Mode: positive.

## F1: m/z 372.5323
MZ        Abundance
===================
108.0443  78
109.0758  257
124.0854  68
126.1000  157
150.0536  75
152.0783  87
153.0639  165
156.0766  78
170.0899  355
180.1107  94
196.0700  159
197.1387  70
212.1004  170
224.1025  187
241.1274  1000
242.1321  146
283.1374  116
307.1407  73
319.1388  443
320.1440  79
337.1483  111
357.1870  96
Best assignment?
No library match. Formula: undetermined. By mass alone: 109.0758 C6H9N2+, 108.0443 C6H6NO+. Retention 0.2 min.

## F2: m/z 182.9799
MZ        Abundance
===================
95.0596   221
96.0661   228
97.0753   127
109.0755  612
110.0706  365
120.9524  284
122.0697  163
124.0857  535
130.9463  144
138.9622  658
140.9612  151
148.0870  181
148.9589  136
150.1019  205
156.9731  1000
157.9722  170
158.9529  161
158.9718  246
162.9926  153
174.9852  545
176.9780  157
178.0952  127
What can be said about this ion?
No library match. Formula: undetermined. Retention 0.2 min.

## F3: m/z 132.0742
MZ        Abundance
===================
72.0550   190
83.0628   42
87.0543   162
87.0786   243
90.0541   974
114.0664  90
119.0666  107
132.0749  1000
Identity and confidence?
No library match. Formula: undetermined. By mass alone: 90.0541 C3H8NO2+, 87.0543 C3H7N2O+, 72.0550 C2H6N3+. Retention 0.3 min.

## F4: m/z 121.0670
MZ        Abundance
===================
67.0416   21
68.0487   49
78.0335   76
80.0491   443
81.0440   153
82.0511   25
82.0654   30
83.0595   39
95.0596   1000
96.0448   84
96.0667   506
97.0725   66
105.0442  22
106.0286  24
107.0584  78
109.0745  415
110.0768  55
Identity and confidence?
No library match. Formula: undetermined. Retention 0.3 min.

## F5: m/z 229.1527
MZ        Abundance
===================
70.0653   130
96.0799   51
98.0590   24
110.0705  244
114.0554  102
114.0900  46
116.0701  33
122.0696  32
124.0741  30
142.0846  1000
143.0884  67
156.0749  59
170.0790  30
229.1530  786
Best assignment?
Composition C11H21N2O3+; not identified further. Some main peaks are unassigned, so the spectrum may be mixed. Retention 0.3 min.

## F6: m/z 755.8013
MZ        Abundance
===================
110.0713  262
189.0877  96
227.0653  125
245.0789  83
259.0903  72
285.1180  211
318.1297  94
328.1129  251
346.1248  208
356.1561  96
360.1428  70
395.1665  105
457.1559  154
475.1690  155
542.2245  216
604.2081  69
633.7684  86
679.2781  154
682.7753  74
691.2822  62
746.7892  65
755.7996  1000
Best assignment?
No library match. Formula: undetermined. Retention 2.9 min.

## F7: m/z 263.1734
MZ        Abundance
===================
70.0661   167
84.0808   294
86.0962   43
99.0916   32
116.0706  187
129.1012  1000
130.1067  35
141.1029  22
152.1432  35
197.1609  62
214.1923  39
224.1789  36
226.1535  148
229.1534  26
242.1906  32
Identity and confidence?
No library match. Formula: undetermined. By mass alone: 116.0706 C5H10NO2+, 84.0808 C5H10N+. Often a marker: 84.0808 (lysine or pipecolate immonium); isomers are possible. Retention 3.1 min.

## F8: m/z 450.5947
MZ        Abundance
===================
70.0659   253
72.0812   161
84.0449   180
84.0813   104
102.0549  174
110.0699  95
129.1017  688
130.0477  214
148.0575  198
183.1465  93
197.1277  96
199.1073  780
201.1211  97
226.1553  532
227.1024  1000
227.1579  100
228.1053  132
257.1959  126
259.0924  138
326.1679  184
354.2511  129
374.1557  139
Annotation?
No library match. Formula: undetermined. By mass alone: 102.0549 C4H8NO2+, 84.0813 C5H10N+, 84.0449 C4H6NO+, 72.0812 C4H10N+, 70.0659 C4H8N+. Often a marker: 84.0449 (glutamate or glutamine fragment), 70.0659 (proline immonium); isomers are possible. Retention 3.4 min.

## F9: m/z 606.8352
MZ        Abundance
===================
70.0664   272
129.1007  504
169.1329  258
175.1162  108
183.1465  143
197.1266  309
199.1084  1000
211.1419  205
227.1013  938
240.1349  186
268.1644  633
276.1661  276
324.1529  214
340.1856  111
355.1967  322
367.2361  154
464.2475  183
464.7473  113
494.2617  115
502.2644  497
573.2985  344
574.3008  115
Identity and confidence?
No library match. Formula: undetermined. Retention 3.7 min.

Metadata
Source given for the study: food metagenome
Instrument: maXis
Method: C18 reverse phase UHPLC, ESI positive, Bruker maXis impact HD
Setting: solid material, frozen
Extract: ethanol-water (19:1)
Material: Turkey_NFS
Title: GFOP - Food - Beverage - Data set 1
Keywords: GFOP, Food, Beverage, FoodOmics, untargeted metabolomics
